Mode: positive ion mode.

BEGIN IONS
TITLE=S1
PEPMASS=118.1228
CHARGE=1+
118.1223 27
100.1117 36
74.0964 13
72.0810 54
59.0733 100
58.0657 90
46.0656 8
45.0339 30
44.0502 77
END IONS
Likely N,N-Diethylethanolamine, CCN(CC)CCO (C6H15NO, [M+H]+). Likely class: Organonitrogen compounds. Confidence 0.80. Retention 71.8 min.
Ranked candidates for C6H15NO [M+H]+: N,N-Diethylethanolamine, CCN(CC)CCO 0.80 | something else 0.20
Fragment ions: m/z 118.1223 C6H16NO+ (precursor) | m/z 100.1117 C6H14N+ (H2O lost) | m/z 74.0964 C4H12N+ (C2H4O lost) | m/z 72.0810 C4H10N+ (C2H6O lost) | m/z 58.0657 C3H8N+ (C3H8O lost) | m/z 46.0656 C2H8N+ (C4H8O lost) | m/z 45.0339 C2H5O+ (C4H11N lost) | m/z 44.0502 C2H6N+ (C4H10O lost)

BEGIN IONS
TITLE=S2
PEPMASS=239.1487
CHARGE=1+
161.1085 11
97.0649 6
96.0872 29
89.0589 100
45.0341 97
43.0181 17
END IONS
Tentatively pentaethylene glycol, OCCOCCOCCOCCOCCO (C10H22O6, [M+H]+). Confidence 0.50. Retention 72.1 min.
Ranked candidates for C10H22O6 [M+H]+: pentaethylene glycol, OCCOCCOCCOCCOCCO 0.50 | something else 0.50
Fragment ions: m/z 97.0649 C6H9O+ (C4H14O5 lost) | m/z 89.0589 C4H9O2+ (C6H14O4 lost) | m/z 45.0341 C2H5O+ (C8H18O5 lost) | m/z 43.0181 C2H3O+ (C8H20O5 lost)

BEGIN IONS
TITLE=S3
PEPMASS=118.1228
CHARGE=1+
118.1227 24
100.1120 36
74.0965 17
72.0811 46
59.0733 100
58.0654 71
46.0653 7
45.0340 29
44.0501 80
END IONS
Likely N,N-Diethylethanolamine, CCN(CC)CCO (C6H15NO, [M+H]+). Likely class: Organonitrogen compounds. Confidence 0.80. Retention 72.3 min.
Ranked candidates for C6H15NO [M+H]+: N,N-Diethylethanolamine, CCN(CC)CCO 0.80 | something else 0.20
Fragment ions: m/z 118.1227 C6H16NO+ (precursor) | m/z 100.1120 C6H14N+ (H2O lost) | m/z 74.0965 C4H12N+ (C2H4O lost) | m/z 72.0811 C4H10N+ (C2H6O lost) | m/z 58.0654 C3H8N+ (C3H8O lost) | m/z 46.0653 C2H8N+ (C4H8O lost) | m/z 45.0340 C2H5O+ (C4H11N lost) | m/z 44.0501 C2H6N+ (C4H10O lost)

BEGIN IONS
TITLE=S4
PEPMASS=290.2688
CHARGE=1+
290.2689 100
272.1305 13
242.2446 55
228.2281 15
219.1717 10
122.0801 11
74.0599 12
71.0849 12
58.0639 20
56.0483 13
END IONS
Ion formula probably C16H36NO3+. Retention 72.4 min.

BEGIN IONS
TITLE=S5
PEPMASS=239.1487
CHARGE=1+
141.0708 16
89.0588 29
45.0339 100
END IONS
Tentatively pentaethylene glycol, OCCOCCOCCOCCOCCO (C10H22O6, [M+H]+). Likely class: Organooxygen compounds. A better scan would help confirm this. Confidence 0.69. Retention 72.7 min.
Ranked candidates for C10H22O6 [M+H]+: pentaethylene glycol, OCCOCCOCCOCCOCCO 0.69 | something else 0.31
Fragment ions: m/z 89.0588 C4H9O2+ (C6H14O4 lost) | m/z 45.0339 C2H5O+ (C8H18O5 lost)

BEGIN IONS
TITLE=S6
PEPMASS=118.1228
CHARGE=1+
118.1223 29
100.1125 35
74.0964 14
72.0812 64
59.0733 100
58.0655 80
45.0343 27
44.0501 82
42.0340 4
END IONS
Likely N,N-Diethylethanolamine, CCN(CC)CCO (C6H15NO, [M+H]+). Likely class: Organonitrogen compounds. Confidence 0.80. Retention 72.9 min.
Ranked candidates for C6H15NO [M+H]+: N,N-Diethylethanolamine, CCN(CC)CCO 0.80 | something else 0.20
Fragment ions: m/z 118.1223 C6H16NO+ (precursor) | m/z 100.1125 C6H14N+ (H2O lost) | m/z 74.0964 C4H12N+ (C2H4O lost) | m/z 72.0812 C4H10N+ (C2H6O lost) | m/z 58.0655 C3H8N+ (C3H8O lost) | m/z 45.0343 C2H5O+ (C4H11N lost) | m/z 44.0501 C2H6N+ (C4H10O lost) | m/z 42.0340 C2H4N+ (C4H12O lost)

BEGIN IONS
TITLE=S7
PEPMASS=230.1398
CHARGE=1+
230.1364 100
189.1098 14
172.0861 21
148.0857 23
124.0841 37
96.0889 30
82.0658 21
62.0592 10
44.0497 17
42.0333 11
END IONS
Fragments with one fitting formula: 172.0861 C10H10N3+, 82.0658 C5H8N+, 62.0592 C2H8NO+, 44.0497 C2H6N+, 42.0333 C2H4N+. Retention 72.9 min.

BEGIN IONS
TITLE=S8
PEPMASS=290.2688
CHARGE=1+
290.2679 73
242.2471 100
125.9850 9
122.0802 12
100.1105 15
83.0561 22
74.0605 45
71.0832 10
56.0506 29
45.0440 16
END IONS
Composition C16H36NO3+; not identified further. Likely class: Organonitrogen compounds. A better scan would help confirm this. Confidence 0.96. Retention 73.0 min.
Ranked candidates for C16H35NO3 [M+H]+: N,N-bis(2-hydroxyethyl)dodecan-1-amine oxide, CCCCCCCCCCCC[N+]([O-])(CCO)CCO 0.49 | something else 0.51
Fragment ions: m/z 290.2679 C16H36NO3+ (precursor) | m/z 242.2471 C15H32NO+ (CH4O2 lost) | m/z 122.0802 C4H12NO3+ (C12H24 lost) | m/z 74.0605 C3H8NO+

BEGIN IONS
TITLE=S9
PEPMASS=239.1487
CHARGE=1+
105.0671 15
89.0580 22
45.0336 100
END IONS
Tentatively pentaethylene glycol, OCCOCCOCCOCCOCCO (C10H22O6, [M+H]+). Confidence 0.51. Retention 73.2 min.
Ranked candidates for C10H22O6 [M+H]+: pentaethylene glycol, OCCOCCOCCOCCOCCO 0.51 | something else 0.49
Fragment ions: m/z 45.0336 C2H5O+ (C8H18O5 lost)

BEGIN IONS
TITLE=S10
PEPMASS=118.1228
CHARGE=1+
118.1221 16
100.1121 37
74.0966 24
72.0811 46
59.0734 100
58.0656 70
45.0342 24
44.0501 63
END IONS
Likely N,N-Diethylethanolamine, CCN(CC)CCO (C6H15NO, [M+H]+). Likely class: Organonitrogen compounds. Confidence 0.80. Retention 73.4 min.
Ranked candidates for C6H15NO [M+H]+: N,N-Diethylethanolamine, CCN(CC)CCO 0.80 | something else 0.20
Fragment ions: m/z 118.1221 C6H16NO+ (precursor) | m/z 100.1121 C6H14N+ (H2O lost) | m/z 74.0966 C4H12N+ (C2H4O lost) | m/z 72.0811 C4H10N+ (C2H6O lost) | m/z 58.0656 C3H8N+ (C3H8O lost) | m/z 45.0342 C2H5O+ (C4H11N lost) | m/z 44.0501 C2H6N+ (C4H10O lost)

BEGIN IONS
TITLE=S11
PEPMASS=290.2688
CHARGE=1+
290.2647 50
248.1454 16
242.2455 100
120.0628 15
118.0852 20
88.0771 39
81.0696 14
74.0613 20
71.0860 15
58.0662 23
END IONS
Fragments with one fitting formula: 118.0852 C5H12NO2+, 81.0696 C6H9+, 71.0860 C5H11+. Retention 73.5 min.

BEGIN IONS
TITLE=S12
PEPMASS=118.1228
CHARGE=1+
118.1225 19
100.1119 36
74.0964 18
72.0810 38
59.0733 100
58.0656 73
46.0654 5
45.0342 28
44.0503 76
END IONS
Likely N,N-Diethylethanolamine, CCN(CC)CCO (C6H15NO, [M+H]+). Likely class: Organonitrogen compounds. Confidence 0.80. Retention 73.9 min.
Ranked candidates for C6H15NO [M+H]+: N,N-Diethylethanolamine, CCN(CC)CCO 0.80 | something else 0.20
Fragment ions: m/z 118.1225 C6H16NO+ (precursor) | m/z 100.1119 C6H14N+ (H2O lost) | m/z 74.0964 C4H12N+ (C2H4O lost) | m/z 72.0810 C4H10N+ (C2H6O lost) | m/z 58.0656 C3H8N+ (C3H8O lost) | m/z 46.0654 C2H8N+ (C4H8O lost) | m/z 45.0342 C2H5O+ (C4H11N lost) | m/z 44.0503 C2H6N+ (C4H10O lost)

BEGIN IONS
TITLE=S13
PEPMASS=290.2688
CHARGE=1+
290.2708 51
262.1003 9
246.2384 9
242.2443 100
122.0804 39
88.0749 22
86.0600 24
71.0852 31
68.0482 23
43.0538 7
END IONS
Fragments with one fitting formula: 122.0804 C4H12NO3+, 88.0749 C4H10NO+, 86.0600 C4H8NO+, 71.0852 C5H11+, 43.0538 C3H7+. Retention 74.2 min.

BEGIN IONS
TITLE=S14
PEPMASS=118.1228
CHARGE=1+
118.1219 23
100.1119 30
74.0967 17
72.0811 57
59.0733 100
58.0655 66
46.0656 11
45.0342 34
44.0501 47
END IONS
Likely N,N-Diethylethanolamine, CCN(CC)CCO (C6H15NO, [M+H]+). Likely class: Organonitrogen compounds. Confidence 0.80. Retention 74.5 min.
Ranked candidates for C6H15NO [M+H]+: N,N-Diethylethanolamine, CCN(CC)CCO 0.80 | something else 0.20
Fragment ions: m/z 118.1219 C6H16NO+ (precursor) | m/z 100.1119 C6H14N+ (H2O lost) | m/z 74.0967 C4H12N+ (C2H4O lost) | m/z 72.0811 C4H10N+ (C2H6O lost) | m/z 58.0655 C3H8N+ (C3H8O lost) | m/z 46.0656 C2H8N+ (C4H8O lost) | m/z 45.0342 C2H5O+ (C4H11N lost) | m/z 44.0501 C2H6N+ (C4H10O lost)

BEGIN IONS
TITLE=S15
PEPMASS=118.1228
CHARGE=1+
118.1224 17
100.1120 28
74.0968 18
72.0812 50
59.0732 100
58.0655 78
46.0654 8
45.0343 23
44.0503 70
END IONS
Likely N,N-Diethylethanolamine, CCN(CC)CCO (C6H15NO, [M+H]+). Likely class: Organonitrogen compounds. Confidence 0.80. Retention 75.0 min.
Ranked candidates for C6H15NO [M+H]+: N,N-Diethylethanolamine, CCN(CC)CCO 0.80 | something else 0.20
Fragment ions: m/z 118.1224 C6H16NO+ (precursor) | m/z 100.1120 C6H14N+ (H2O lost) | m/z 74.0968 C4H12N+ (C2H4O lost) | m/z 72.0812 C4H10N+ (C2H6O lost) | m/z 58.0655 C3H8N+ (C3H8O lost) | m/z 46.0654 C2H8N+ (C4H8O lost) | m/z 45.0343 C2H5O+ (C4H11N lost) | m/z 44.0503 C2H6N+ (C4H10O lost)

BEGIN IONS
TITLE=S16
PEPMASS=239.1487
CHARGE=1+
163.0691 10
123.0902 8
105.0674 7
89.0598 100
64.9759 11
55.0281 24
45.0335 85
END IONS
Likely pentaethylene glycol, OCCOCCOCCOCCOCCO (C10H22O6, [M+H]+). Likely class: Organooxygen compounds. A better scan would help confirm this. Confidence 0.76. Retention 75.1 min.
Ranked candidates for C10H22O6 [M+H]+: pentaethylene glycol, OCCOCCOCCOCCOCCO 0.76 | something else 0.24
Fragment ions: m/z 89.0598 C4H9O2+ (piece *CCOCCO) | m/z 45.0335 C2H5O+ (C8H18O5 lost)

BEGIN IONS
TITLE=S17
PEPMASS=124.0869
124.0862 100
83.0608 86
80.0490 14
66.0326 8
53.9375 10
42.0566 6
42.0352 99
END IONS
Composition C6H10N3+; not identified further. A better scan would help confirm this. Confidence 0.98. Retention 75.1 min.
Fragment ions: m/z 124.0862 C6H10N3+ (precursor) | m/z 83.0608 C4H7N2+ (C2H3N lost) | m/z 80.0490 C5H6N+ (CH4N2 lost)

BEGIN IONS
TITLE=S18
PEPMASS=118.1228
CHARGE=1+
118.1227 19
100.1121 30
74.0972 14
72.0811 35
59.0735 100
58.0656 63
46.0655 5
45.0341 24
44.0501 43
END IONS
Likely N,N-Diethylethanolamine, CCN(CC)CCO (C6H15NO, [M+H]+). Likely class: Organonitrogen compounds. Confidence 0.80. Retention 75.5 min.
Ranked candidates for C6H15NO [M+H]+: N,N-Diethylethanolamine, CCN(CC)CCO 0.80 | something else 0.20
Fragment ions: m/z 118.1227 C6H16NO+ (precursor) | m/z 100.1121 C6H14N+ (H2O lost) | m/z 74.0972 C4H12N+ (C2H4O lost) | m/z 72.0811 C4H10N+ (C2H6O lost) | m/z 58.0656 C3H8N+ (C3H8O lost) | m/z 46.0655 C2H8N+ (C4H8O lost) | m/z 45.0341 C2H5O+ (C4H11N lost) | m/z 44.0501 C2H6N+ (C4H10O lost)

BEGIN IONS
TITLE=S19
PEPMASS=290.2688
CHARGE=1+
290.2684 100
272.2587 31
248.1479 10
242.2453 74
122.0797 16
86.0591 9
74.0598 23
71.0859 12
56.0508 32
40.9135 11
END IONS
Composition C16H36NO3+; not identified further. A better scan would help confirm this. Retention 75.6 min.

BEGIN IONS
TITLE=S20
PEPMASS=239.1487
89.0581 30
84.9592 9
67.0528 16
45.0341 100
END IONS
Likely pentaethylene glycol, OCCOCCOCCOCCOCCO (C10H22O6, [M+H]+). Likely class: Organooxygen compounds. A better scan would help confirm this. Confidence 0.76. Retention 75.8 min.
Ranked candidates for C10H22O6 [M+H]+: pentaethylene glycol, OCCOCCOCCOCCOCCO 0.76 | something else 0.24
Fragment ions: m/z 45.0341 C2H5O+ (C8H18O5 lost)

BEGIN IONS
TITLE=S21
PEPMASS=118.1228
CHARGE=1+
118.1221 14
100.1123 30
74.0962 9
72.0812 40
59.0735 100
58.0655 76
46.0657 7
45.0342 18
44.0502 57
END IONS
Likely N,N-Diethylethanolamine, CCN(CC)CCO (C6H15NO, [M+H]+). Likely class: Organonitrogen compounds. Confidence 0.80. Retention 76.1 min.
Ranked candidates for C6H15NO [M+H]+: N,N-Diethylethanolamine, CCN(CC)CCO 0.80 | something else 0.20
Fragment ions: m/z 118.1221 C6H16NO+ (precursor) | m/z 100.1123 C6H14N+ (H2O lost) | m/z 74.0962 C4H12N+ (C2H4O lost) | m/z 72.0812 C4H10N+ (C2H6O lost) | m/z 58.0655 C3H8N+ (C3H8O lost) | m/z 46.0657 C2H8N+ (C4H8O lost) | m/z 45.0342 C2H5O+ (C4H11N lost) | m/z 44.0502 C2H6N+ (C4H10O lost)

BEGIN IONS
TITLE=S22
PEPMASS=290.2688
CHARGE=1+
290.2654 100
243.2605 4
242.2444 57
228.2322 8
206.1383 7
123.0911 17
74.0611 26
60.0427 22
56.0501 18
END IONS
Fragments with one fitting formula: 56.0501 C3H6N+. Retention 76.5 min.

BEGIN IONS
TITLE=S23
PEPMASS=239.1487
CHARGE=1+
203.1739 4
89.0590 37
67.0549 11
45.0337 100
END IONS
[M+H]+ of C10H22O6; probably pentaethylene glycol, OCCOCCOCCOCCOCCO or a near isomer. Likely class: Organooxygen compounds. Confidence 0.86. Retention 76.6 min.
Ranked candidates for C10H22O6 [M+H]+: pentaethylene glycol, OCCOCCOCCOCCOCCO 0.40 | something else 0.60
Fragment ions: m/z 89.0590 C4H9O2+ (C6H14O4 lost) | m/z 67.0549 C5H7+ (C5H16O6 lost) | m/z 45.0337 C2H5O+ (C8H18O5 lost)

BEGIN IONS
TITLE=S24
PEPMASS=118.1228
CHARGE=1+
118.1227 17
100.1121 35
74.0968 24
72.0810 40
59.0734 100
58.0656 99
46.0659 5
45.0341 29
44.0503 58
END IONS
Likely N,N-Diethylethanolamine, CCN(CC)CCO (C6H15NO, [M+H]+). Likely class: Organonitrogen compounds. Confidence 0.80. Retention 76.6 min.
Ranked candidates for C6H15NO [M+H]+: N,N-Diethylethanolamine, CCN(CC)CCO 0.80 | something else 0.20
Fragment ions: m/z 118.1227 C6H16NO+ (precursor) | m/z 100.1121 C6H14N+ (H2O lost) | m/z 74.0968 C4H12N+ (C2H4O lost) | m/z 72.0810 C4H10N+ (C2H6O lost) | m/z 58.0656 C3H8N+ (C3H8O lost) | m/z 46.0659 C2H8N+ (C4H8O lost) | m/z 45.0341 C2H5O+ (C4H11N lost) | m/z 44.0503 C2H6N+ (C4H10O lost)

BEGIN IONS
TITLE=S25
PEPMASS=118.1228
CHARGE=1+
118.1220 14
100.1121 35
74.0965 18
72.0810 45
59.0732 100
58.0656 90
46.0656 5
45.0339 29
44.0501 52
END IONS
Likely N,N-Diethylethanolamine, CCN(CC)CCO (C6H15NO, [M+H]+). Likely class: Organonitrogen compounds. Confidence 0.80. Retention 77.1 min.
Ranked candidates for C6H15NO [M+H]+: N,N-Diethylethanolamine, CCN(CC)CCO 0.80 | something else 0.20
Fragment ions: m/z 118.1220 C6H16NO+ (precursor) | m/z 100.1121 C6H14N+ (H2O lost) | m/z 74.0965 C4H12N+ (C2H4O lost) | m/z 72.0810 C4H10N+ (C2H6O lost) | m/z 58.0656 C3H8N+ (C3H8O lost) | m/z 46.0656 C2H8N+ (C4H8O lost) | m/z 45.0339 C2H5O+ (C4H11N lost) | m/z 44.0501 C2H6N+ (C4H10O lost)

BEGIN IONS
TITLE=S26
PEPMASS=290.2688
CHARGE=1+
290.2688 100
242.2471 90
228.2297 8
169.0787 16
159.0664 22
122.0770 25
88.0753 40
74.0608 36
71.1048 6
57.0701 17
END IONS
Tentatively N,N-bis(2-hydroxyethyl)dodecan-1-amine oxide, CCCCCCCCCCCC[N+]([O-])(CCO)CCO or a related isomer (C16H35NO3, [M+H]+). Likely class: Organonitrogen compounds. Confidence 0.52. Retention 77.1 min.
Ranked candidates for C16H35NO3 [M+H]+: N,N-bis(2-hydroxyethyl)dodecan-1-amine oxide, CCCCCCCCCCCC[N+]([O-])(CCO)CCO 0.52 | something else 0.48
Fragment ions: m/z 290.2688 C16H36NO3+ (precursor) | m/z 242.2471 C15H32NO+ (CH4O2 lost) | m/z 88.0753 C4H10NO+ | m/z 74.0608 C3H8NO+ | m/z 57.0701 C4H9+

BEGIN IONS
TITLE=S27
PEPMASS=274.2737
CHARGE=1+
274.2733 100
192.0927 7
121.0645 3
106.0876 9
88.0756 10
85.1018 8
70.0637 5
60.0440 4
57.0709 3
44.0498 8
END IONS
Composition C16H36NO2+; not identified further. Confidence 1.00. Retention 77.6 min.
Ranked candidates: Palmitic acid, CCCCCCCCCCCCCCCC(=O)O as [M+NH4]+ 0.30 | Lauryldiethanolamine, CCCCCCCCCCCCN(CCO)CCO as [M+H]+ 0.24 | Methyl pentadecanoate, CCCCCCCCCCCCCCC(=O)OC as [M+NH4]+ 0.05 | 2-(2-dodecoxyethylamino)ethanol, CCCCCCCCCCCCOCCNCCO as [M+H]+ 0.04 | something else 0.37
Fragment ions: m/z 274.2733 C16H36NO2+ (precursor) | m/z 88.0756 C4H10NO+ (C12H26O lost) | m/z 85.1018 C6H13+ (C10H23NO2 lost) | m/z 60.0440 C2H6NO+ | m/z 44.0498 C2H6N+

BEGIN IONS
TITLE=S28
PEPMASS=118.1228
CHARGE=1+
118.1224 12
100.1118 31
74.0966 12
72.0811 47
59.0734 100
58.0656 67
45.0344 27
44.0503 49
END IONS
Likely N,N-Diethylethanolamine, CCN(CC)CCO (C6H15NO, [M+H]+). Likely class: Organonitrogen compounds. Confidence 0.80. Retention 77.7 min.
Ranked candidates for C6H15NO [M+H]+: N,N-Diethylethanolamine, CCN(CC)CCO 0.80 | something else 0.20
Fragment ions: m/z 118.1224 C6H16NO+ (precursor) | m/z 100.1118 C6H14N+ (H2O lost) | m/z 74.0966 C4H12N+ (C2H4O lost) | m/z 72.0811 C4H10N+ (C2H6O lost) | m/z 58.0656 C3H8N+ (C3H8O lost) | m/z 45.0344 C2H5O+ (C4H11N lost) | m/z 44.0503 C2H6N+ (C4H10O lost)

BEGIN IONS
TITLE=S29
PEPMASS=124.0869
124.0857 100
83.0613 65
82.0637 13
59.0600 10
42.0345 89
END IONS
Composition C6H10N3+; not identified further. A better scan would help confirm this. Confidence 0.95. Retention 77.9 min.
Fragment ions: m/z 124.0857 C6H10N3+ (precursor) | m/z 83.0613 C4H7N2+ (C2H3N lost) | m/z 59.0600 C2H7N2+ (C4H3N lost) | m/z 42.0345 C2H4N+ (C4H6N2 lost)

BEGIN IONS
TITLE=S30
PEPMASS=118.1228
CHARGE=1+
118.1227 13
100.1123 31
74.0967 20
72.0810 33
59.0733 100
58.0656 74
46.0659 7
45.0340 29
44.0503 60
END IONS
Likely N,N-Diethylethanolamine, CCN(CC)CCO (C6H15NO, [M+H]+). Likely class: Organonitrogen compounds. Confidence 0.80. Retention 78.2 min.
Ranked candidates for C6H15NO [M+H]+: N,N-Diethylethanolamine, CCN(CC)CCO 0.80 | something else 0.20
Fragment ions: m/z 118.1227 C6H16NO+ (precursor) | m/z 100.1123 C6H14N+ (H2O lost) | m/z 74.0967 C4H12N+ (C2H4O lost) | m/z 72.0810 C4H10N+ (C2H6O lost) | m/z 58.0656 C3H8N+ (C3H8O lost) | m/z 46.0659 C2H8N+ (C4H8O lost) | m/z 45.0340 C2H5O+ (C4H11N lost) | m/z 44.0503 C2H6N+ (C4H10O lost)

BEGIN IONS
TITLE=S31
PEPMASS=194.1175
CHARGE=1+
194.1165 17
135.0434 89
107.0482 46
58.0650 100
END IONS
Tentatively (4-carboxyphenyl)methyl-trimethylazanium, C[N+](C)(C)Cc1ccc(C(=O)O)cc1 (C11H16NO2, [M]+). Confidence 0.57. Retention 78.5 min.
Ranked candidates for C11H16NO2 [M]+: (4-carboxyphenyl)methyl-trimethylazanium, C[N+](C)(C)Cc1ccc(C(=O)O)cc1 0.57 | (3-carboxyphenyl)methyl-trimethylazanium, C[N+](C)(C)Cc1cccc(C(=O)O)c1 0.06 | something else 0.37
Fragment ions: m/z 194.1165 C11H16NO2+ (precursor) | m/z 135.0434 C8H7O2+ (C3H9N lost) | m/z 107.0482 C7H7O+ (C4H9NO lost) | m/z 58.0650 C3H8N+ (C8H8O2 lost)

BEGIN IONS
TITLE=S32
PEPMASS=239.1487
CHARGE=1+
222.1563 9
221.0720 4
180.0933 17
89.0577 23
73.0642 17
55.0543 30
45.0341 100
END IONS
Likely formula C10H22O6 ([M+H]+, ion C10H23O6+). Likely class: Organooxygen compounds. Confidence 0.89. Retention 78.6 min.
Ranked candidates for C10H22O6 [M+H]+: pentaethylene glycol, OCCOCCOCCOCCOCCO 0.30 | something else 0.70
Fragment ions: m/z 73.0642 C4H9O+ (C6H14O5 lost) | m/z 55.0543 C4H7+ (C6H16O6 lost) | m/z 45.0341 C2H5O+ (C8H18O5 lost)

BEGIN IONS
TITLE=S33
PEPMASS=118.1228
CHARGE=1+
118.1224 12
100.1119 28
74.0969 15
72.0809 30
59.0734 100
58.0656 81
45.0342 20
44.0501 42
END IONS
Likely N,N-Diethylethanolamine, CCN(CC)CCO (C6H15NO, [M+H]+). Likely class: Organonitrogen compounds. Confidence 0.80. Retention 78.7 min.
Ranked candidates for C6H15NO [M+H]+: N,N-Diethylethanolamine, CCN(CC)CCO 0.80 | something else 0.20
Fragment ions: m/z 118.1224 C6H16NO+ (precursor) | m/z 100.1119 C6H14N+ (H2O lost) | m/z 74.0969 C4H12N+ (C2H4O lost) | m/z 72.0809 C4H10N+ (C2H6O lost) | m/z 58.0656 C3H8N+ (C3H8O lost) | m/z 45.0342 C2H5O+ (C4H11N lost) | m/z 44.0501 C2H6N+ (C4H10O lost)

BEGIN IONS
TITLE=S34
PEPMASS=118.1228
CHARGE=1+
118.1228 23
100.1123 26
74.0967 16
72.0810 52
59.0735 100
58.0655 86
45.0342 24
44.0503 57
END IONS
Likely N,N-Diethylethanolamine, CCN(CC)CCO (C6H15NO, [M+H]+). Likely class: Organonitrogen compounds. Confidence 0.80. Retention 79.2 min.
Ranked candidates for C6H15NO [M+H]+: N,N-Diethylethanolamine, CCN(CC)CCO 0.80 | something else 0.20
Fragment ions: m/z 118.1228 C6H16NO+ (precursor) | m/z 100.1123 C6H14N+ (H2O lost) | m/z 74.0967 C4H12N+ (C2H4O lost) | m/z 72.0810 C4H10N+ (C2H6O lost) | m/z 58.0655 C3H8N+ (C3H8O lost) | m/z 45.0342 C2H5O+ (C4H11N lost) | m/z 44.0503 C2H6N+ (C4H10O lost)

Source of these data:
Species: Homo sapiens
MS platform: 6545 Q-TOF LC/MS
Dose: 15 uL injection
Data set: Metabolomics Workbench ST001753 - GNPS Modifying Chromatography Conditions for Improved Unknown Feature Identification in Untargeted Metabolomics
